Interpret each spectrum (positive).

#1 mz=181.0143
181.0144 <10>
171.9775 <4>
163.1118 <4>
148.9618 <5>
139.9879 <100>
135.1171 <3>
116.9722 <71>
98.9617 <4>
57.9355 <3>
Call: Likely inorganic or metal-containing ion. Confidence 0.80. Observed at 11.0 min.

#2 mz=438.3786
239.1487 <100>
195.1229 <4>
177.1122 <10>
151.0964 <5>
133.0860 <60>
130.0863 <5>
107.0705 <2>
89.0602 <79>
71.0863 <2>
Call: Ion C23H52NO6+, likely [M+NH4]+ of C23H48O6; structure open. Confidence 0.90. Observed at 11.1 min.
Possible structures for C23H48O6 [M+NH4]+ (probability): 2-[2-[2-[2-(2-tridecoxyethoxy)ethoxy]ethoxy]ethoxy]ethanol, CCCCCCCCCCCCCOCCOCCOCCOCCOCCO, p=20% | CCCCCCCCCCCC(C)OCCOCCOCCOCCOCCO (in silico), p=11% | other, p=69%
Fragment ions: 151.0964 C6H15O4+ | 195.1229 C8H19O5+ | 239.1487 C10H23O6+

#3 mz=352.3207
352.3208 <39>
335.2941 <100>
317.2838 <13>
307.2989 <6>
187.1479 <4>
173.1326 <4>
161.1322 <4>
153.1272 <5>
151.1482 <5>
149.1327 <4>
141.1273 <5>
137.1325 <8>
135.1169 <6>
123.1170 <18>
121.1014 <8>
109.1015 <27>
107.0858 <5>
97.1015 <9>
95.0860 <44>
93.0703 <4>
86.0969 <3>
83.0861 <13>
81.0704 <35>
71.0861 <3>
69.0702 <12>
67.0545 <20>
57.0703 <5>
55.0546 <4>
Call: A weak lead: FA 22:3, C22H38O2, [M+NH4]+. Confidence 0.50. Observed at 11.1 min.
Fragment ions: 57.0703 C4H9+ | 67.0545 C5H7+ | 69.0702 C5H9+ | 81.0704 C6H9+ | 83.0861 C6H11+ | 95.0860 C7H11+ | 97.1015 C7H13+ | 107.0858 C8H11+ | 109.1015 C8H13+ | 121.1014 C9H13+ | 123.1170 C9H15+ | 135.1169 C10H15+ | 137.1325 C10H17+ | 141.1273 C9H17O+ | 151.1482 C11H19+ | 153.1272 C10H17O+ | 173.1326 C13H17+ | 317.2838 C22H37O+ | 335.2941 C22H39O2+ | 352.3208 C22H42NO2+ (precursor)

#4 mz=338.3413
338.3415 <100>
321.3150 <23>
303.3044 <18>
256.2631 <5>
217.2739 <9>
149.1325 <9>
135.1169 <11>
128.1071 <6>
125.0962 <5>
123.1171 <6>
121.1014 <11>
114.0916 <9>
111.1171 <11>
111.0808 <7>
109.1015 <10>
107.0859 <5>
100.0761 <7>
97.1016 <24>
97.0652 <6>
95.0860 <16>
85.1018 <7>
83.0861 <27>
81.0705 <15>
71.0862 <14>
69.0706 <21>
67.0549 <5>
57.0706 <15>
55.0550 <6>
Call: A weak lead: FA 22:1 amide, C22H43NO, [M+H]+. Confidence 0.58. Observed at 11.1 min.
Fragment ions: 55.0550 C4H7+ | 57.0706 C4H9+ | 67.0549 C5H7+ | 69.0706 C5H9+ | 71.0862 C5H11+ | 81.0705 C6H9+ | 83.0861 C6H11+ | 85.1018 C6H13+ | 95.0860 C7H11+ | 97.0652 C6H9O+ | 97.1016 C7H13+ | 100.0761 C5H10NO+ | 107.0859 C8H11+ | 109.1015 C8H13+ | 111.0808 C7H11O+ | 111.1171 C8H15+ | 114.0916 C6H12NO+ | 121.1014 C9H13+ | 123.1171 C9H15+ | 125.0962 C8H13O+ | 128.1071 C7H14NO+ | 135.1169 C10H15+ | 149.1325 C11H17+ | 256.2631 C16H34NO+ | 303.3044 C22H39+ | 321.3150 C22H41O+ | 338.3415 C22H44NO+ (precursor)

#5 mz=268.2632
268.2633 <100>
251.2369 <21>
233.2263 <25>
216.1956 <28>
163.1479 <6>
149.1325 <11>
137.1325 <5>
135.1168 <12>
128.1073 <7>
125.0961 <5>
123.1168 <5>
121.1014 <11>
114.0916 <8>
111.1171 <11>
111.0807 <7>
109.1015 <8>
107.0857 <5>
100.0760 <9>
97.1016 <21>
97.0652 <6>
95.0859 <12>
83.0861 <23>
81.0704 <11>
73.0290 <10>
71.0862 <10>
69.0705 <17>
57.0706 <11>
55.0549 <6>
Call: Composition C17H34NO+; not identified further. Likely class: Fatty Acyls. Confidence 1.00. Observed at 11.1 min.
Fragment ions: 55.0549 C4H7+ | 57.0706 C4H9+ | 69.0705 C5H9+ | 71.0862 C5H11+ | 81.0704 C6H9+ | 83.0861 C6H11+ | 95.0859 C7H11+ | 97.0652 C6H9O+ | 97.1016 C7H13+ | 100.0760 C5H10NO+ | 107.0857 C8H11+ | 109.1015 C8H13+ | 111.0807 C7H11O+ | 111.1171 C8H15+ | 114.0916 C6H12NO+ | 121.1014 C9H13+ | 123.1168 C9H15+ | 125.0961 C8H13O+ | 128.1073 C7H14NO+ | 135.1168 C10H15+ | 137.1325 C10H17+ | 233.2263 C17H29+ | 251.2369 C17H31O+ | 268.2633 C17H34NO+ (precursor)

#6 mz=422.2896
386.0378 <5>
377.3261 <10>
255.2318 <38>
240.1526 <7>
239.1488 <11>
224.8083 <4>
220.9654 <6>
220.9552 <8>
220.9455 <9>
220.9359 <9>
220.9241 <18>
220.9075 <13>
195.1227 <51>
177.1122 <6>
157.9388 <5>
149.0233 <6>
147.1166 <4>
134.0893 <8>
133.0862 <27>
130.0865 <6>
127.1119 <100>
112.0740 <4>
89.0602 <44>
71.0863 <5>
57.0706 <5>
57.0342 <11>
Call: Ion formula probably C24H40NO5+. A better scan would help confirm this. Confidence 0.79. Observed at 11.1 min.
Fragment ions: 57.0342 C3H5O+ | 57.0706 C4H9+ | 71.0863 C5H11+ | 127.1119 C8H15O+ | 147.1166 C11H15+ | 149.0233 C8H5O3+ | 195.1227 C8H19O5+ | 255.2318 C16H31O2+

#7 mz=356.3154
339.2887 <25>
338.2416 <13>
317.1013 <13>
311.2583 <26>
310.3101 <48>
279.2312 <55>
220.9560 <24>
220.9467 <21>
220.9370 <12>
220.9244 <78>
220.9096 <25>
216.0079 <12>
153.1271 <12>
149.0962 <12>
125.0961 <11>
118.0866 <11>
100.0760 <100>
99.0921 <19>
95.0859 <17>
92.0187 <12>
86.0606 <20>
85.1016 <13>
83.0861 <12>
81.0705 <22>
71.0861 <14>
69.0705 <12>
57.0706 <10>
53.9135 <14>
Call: [M+H]+ of C21H41NO3; a weak lead is N-Palmitoyl valine, CCCCCCCCCCCCCCCC(=O)NC(C(=O)O)C(C)C or something close to it. Confidence 0.50. Observed at 11.2 min.
Fragment ions: 57.0706 C4H9+ | 69.0705 C5H9+ | 71.0861 C5H11+ | 81.0705 C6H9+ | 83.0861 C6H11+ | 85.1016 C6H13+ | 86.0606 C4H8NO+ | 95.0859 C7H11+ | 100.0760 C5H10NO+ | 118.0866 C5H12NO2+ | 125.0961 C8H13O+ | 149.0962 C10H13O+ | 153.1271 C10H17O+ | 310.3101 C20H40NO+ | 311.2583 C19H35O3+

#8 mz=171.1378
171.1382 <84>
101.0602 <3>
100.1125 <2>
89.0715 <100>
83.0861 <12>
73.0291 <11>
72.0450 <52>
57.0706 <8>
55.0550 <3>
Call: Ion C10H19O2+, likely [M+H]+ of C10H18O2; structure open. Observed at 11.2 min.

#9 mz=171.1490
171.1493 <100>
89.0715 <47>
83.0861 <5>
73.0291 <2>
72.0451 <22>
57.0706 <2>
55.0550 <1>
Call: Likely 3-Cyclohexyl-1,1-dimethylurea, CN(C)C(=O)NC1CCCCC1 (C9H18N2O, [M+H]+). Confidence 0.73. Observed at 11.2 min.
Possible structures for C9H18N2O [M+H]+ (probability): 3-Cyclohexyl-1,1-dimethylurea, CN(C)C(=O)NC1CCCCC1, p=73% | other, p=27%
Fragment ions: 57.0706 C4H9+ | 72.0451 C3H6NO+ | 83.0861 C6H11+ | 89.0715 C3H9N2O+ | 171.1493 C9H19N2O+ (precursor)

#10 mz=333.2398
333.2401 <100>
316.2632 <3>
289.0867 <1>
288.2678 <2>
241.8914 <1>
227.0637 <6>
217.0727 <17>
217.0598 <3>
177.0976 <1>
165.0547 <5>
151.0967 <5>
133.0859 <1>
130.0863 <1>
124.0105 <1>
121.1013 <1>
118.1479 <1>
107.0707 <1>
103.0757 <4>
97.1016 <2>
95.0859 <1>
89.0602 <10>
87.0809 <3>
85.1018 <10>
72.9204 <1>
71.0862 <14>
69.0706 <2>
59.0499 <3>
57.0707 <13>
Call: Composition C19H34NaO3+; not identified further. Another ion of the same compound would help confirm this. Confidence 0.97. Observed at 11.2 min.
Fragment ions: 57.0707 C4H9+ | 59.0499 C3H7O+ | 69.0706 C5H9+ | 71.0862 C5H11+ | 85.1018 C6H13+ | 87.0809 C5H11O+ | 95.0859 C7H11+ | 97.1016 C7H13+ | 103.0757 C5H11O2+ | 107.0707 C4H11O3+ | 121.1013 C9H13+ | 333.2401 C19H34NaO3+ (precursor)

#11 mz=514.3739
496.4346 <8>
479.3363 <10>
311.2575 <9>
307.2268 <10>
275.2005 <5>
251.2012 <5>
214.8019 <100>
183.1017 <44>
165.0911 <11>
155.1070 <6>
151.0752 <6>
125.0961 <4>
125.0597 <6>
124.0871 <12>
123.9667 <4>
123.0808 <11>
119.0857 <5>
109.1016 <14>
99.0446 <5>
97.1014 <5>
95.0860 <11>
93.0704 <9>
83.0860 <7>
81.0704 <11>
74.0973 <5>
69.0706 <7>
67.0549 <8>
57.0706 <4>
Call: Ion C28H52NO7+, likely [M+NH4]+ of C28H48O7; structure open. A better scan would help confirm this. Confidence 0.77. Observed at 11.2 min.
Fragment ions: 57.0706 C4H9+ | 67.0549 C5H7+ | 69.0706 C5H9+ | 81.0704 C6H9+ | 83.0860 C6H11+ | 93.0704 C7H9+ | 95.0860 C7H11+ | 97.1014 C7H13+ | 99.0446 C5H7O2+ | 109.1016 C8H13+ | 119.0857 C9H11+ | 123.0808 C8H11O+ | 125.0597 C7H9O2+ | 125.0961 C8H13O+ | 151.0752 C9H11O2+ | 155.1070 C9H15O2+ | 165.0911 C10H13O2+ | 183.1017 C10H15O3+ | 251.2012 C16H27O2+ | 275.2005 C18H27O2+ | 307.2268 C19H31O3+ | 479.3363 C28H47O6+

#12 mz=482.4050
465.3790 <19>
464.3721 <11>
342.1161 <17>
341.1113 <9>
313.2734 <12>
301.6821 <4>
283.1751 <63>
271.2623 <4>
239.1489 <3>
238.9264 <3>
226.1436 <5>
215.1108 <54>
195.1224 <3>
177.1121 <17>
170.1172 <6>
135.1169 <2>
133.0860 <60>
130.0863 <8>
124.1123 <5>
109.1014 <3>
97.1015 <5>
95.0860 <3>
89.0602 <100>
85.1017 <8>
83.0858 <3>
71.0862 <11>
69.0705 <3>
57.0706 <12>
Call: Ion C25H56NO7+, likely [M+NH4]+ of C25H52O7; structure open. Confidence 0.79. Observed at 11.2 min.
Possible structures for C25H52O7 [M+NH4]+ (probability): CCCCCCCCCCCCCOCCOCCOCCOCCOCCOCCO, p=13% | CCCCCCCCCCCC(C)OCCOCCOCCOCCOCCOCCO (in silico), p=7% | other, p=80%
Fragment ions: 57.0706 C4H9+ | 71.0862 C5H11+ | 85.1017 C6H13+ | 97.1015 C7H13+ | 170.1172 C9H16NO2+ | 226.1436 C12H20NO3+ | 283.1751 C12H27O7+ | 465.3790 C25H53O7+

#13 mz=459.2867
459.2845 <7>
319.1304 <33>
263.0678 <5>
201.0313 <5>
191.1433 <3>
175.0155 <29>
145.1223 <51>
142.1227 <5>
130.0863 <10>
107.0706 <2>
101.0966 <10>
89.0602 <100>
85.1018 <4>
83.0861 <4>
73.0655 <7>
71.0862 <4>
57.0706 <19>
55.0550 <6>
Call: By mass alone: 145.1223 C8H17O2+, 130.0863 C6H12NO2+, 101.0966 C6H13O+, 89.0602 C4H9O2+. Observed at 11.2 min.

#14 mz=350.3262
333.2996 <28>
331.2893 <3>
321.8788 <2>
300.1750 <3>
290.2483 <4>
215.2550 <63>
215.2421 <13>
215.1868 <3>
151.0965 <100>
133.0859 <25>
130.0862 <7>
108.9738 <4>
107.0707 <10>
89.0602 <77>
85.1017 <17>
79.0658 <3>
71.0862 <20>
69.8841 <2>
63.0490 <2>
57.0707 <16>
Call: [M+NH4]+ of C19H40O4; a weak lead is 2-[2-(2-tridecoxyethoxy)ethoxy]ethanol, CCCCCCCCCCCCCOCCOCCOCCO or something close to it. Confidence 0.51. Observed at 11.3 min.
Possible structures for C19H40O4 [M+NH4]+ (probability): 2-[2-(2-tridecoxyethoxy)ethoxy]ethanol, CCCCCCCCCCCCCOCCOCCOCCO, p=35% | 2-[2-[2-(11-methyldodecoxy)ethoxy]ethoxy]ethanol, CC(C)CCCCCCCCCCOCCOCCOCCO, p=5% | other, p=60%
Fragment ions: 57.0707 C4H9+ | 71.0862 C5H11+ | 85.1017 C6H13+ | 107.0707 C4H11O3+ | 151.0965 C6H15O4+ | 333.2996 C19H41O4+

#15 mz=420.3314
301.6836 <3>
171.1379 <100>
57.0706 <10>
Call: Ion C22H46NO6+, likely [M+NH4]+ of C22H42O6; structure open. Confidence 0.85. Observed at 11.3 min.
Possible structures for C22H42O6 [M+NH4]+ (probability): Triethylene glycol bis(2-ethylhexanoate), CCCCC(CC)C(=O)OCCOCCOCCOC(=O)C(CC)CCCC, p=30% | CCCC(CCC)C(=O)OCCOCCOCCOC(=O)C(CCC)CCC (in silico), p=6% | other, p=64%
Fragment ions: 57.0706 C4H9+ | 171.1379 C10H19O2+

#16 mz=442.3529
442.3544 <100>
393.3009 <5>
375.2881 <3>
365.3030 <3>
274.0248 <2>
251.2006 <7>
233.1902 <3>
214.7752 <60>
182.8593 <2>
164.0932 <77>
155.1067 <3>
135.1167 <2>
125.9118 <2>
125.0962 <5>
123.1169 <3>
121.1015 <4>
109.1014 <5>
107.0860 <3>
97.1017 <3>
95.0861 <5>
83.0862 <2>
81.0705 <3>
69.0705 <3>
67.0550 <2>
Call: Ion formula probably C25H48NO5+. Another ion of the same compound would help confirm this. Observed at 11.3 min.

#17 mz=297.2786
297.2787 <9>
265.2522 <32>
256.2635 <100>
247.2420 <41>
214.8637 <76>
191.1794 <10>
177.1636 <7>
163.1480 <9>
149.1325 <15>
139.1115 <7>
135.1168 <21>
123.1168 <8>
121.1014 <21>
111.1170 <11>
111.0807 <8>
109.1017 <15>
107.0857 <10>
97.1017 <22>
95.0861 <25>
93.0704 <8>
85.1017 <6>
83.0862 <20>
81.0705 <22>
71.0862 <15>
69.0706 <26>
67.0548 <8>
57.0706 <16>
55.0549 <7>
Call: Composition C19H37O2+; not identified further. Confidence 1.00. Observed at 11.3 min.
Fragment ions: 55.0549 C4H7+ | 57.0706 C4H9+ | 67.0548 C5H7+ | 69.0706 C5H9+ | 71.0862 C5H11+ | 81.0705 C6H9+ | 83.0862 C6H11+ | 85.1017 C6H13+ | 93.0704 C7H9+ | 95.0861 C7H11+ | 97.1017 C7H13+ | 107.0857 C8H11+ | 109.1017 C8H13+ | 111.0807 C7H11O+ | 111.1170 C8H15+ | 121.1014 C9H13+ | 123.1168 C9H15+ | 135.1168 C10H15+ | 139.1115 C9H15O+ | 149.1325 C11H17+ | 163.1480 C12H19+ | 247.2420 C18H31+ | 265.2522 C18H33O+ | 297.2787 C19H37O2+ (precursor)

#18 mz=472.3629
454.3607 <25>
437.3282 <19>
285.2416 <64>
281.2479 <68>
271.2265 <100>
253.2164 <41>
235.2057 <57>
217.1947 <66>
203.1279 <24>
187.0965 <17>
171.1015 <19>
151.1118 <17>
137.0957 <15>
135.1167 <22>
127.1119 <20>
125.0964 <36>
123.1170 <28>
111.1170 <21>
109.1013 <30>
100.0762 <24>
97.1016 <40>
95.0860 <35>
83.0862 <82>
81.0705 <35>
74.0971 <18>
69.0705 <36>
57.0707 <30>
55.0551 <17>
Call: Ion formula probably C26H50NO6+. Confidence 0.82. Observed at 11.3 min.
Fragment ions: 55.0551 C4H7+ | 57.0707 C4H9+ | 69.0705 C5H9+ | 81.0705 C6H9+ | 83.0862 C6H11+ | 95.0860 C7H11+ | 97.1016 C7H13+ | 109.1013 C8H13+ | 111.1170 C8H15+ | 123.1170 C9H15+ | 125.0964 C8H13O+ | 127.1119 C8H15O+ | 135.1167 C10H15+ | 137.0957 C9H13O+ | 151.1118 C10H15O+ | 171.1015 C9H15O3+ | 187.0965 C9H15O4+ | 203.1279 C10H19O4+ | 217.1947 C16H25+ | 235.2057 C16H27O+ | 253.2164 C16H29O2+ | 271.2265 C16H31O3+ | 281.2479 C18H33O2+ | 437.3282 C26H45O5+

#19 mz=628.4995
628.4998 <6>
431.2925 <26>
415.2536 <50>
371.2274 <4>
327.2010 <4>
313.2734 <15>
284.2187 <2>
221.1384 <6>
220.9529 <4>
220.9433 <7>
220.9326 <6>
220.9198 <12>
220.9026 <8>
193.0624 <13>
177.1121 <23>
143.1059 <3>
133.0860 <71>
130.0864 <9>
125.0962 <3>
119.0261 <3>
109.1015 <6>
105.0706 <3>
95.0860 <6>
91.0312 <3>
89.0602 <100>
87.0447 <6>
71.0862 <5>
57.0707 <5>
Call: [M+NH4]+ of C32H66O10; a weak lead is CCCCCCCCCCCCCCOCCOCCOCCOCCOCCOCCOCCOCCOCCO or something close to it. Confidence 0.61. Observed at 11.3 min.
Possible structures for C32H66O10 [M+NH4]+ (probability): CCCCCCCCCCCCCCOCCOCCOCCOCCOCCOCCOCCOCCOCCO, p=61% | other, p=39%
Fragment ions: 57.0707 C4H9+ | 71.0862 C5H11+ | 87.0447 C4H7O2+ | 89.0602 C4H9O2+ | 95.0860 C7H11+ | 109.1015 C8H13+ | 133.0860 C6H13O3+ | 177.1121 C8H17O4+ | 221.1384 C10H21O5+ | 313.2734 C19H37O3+ | 327.2010 C14H31O8+ | 371.2274 C16H35O9+ | 415.2536 C18H39O10+ | 628.4998 C32H70NO10+ (precursor)

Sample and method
Source given for the study: environmental samples
Study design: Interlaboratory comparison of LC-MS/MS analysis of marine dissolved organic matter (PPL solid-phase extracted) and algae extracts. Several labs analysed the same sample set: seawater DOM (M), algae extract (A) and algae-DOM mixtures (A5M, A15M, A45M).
Extract: PPL solid-phase extraction
Material: algae extract
Method: laboratory 8
Project: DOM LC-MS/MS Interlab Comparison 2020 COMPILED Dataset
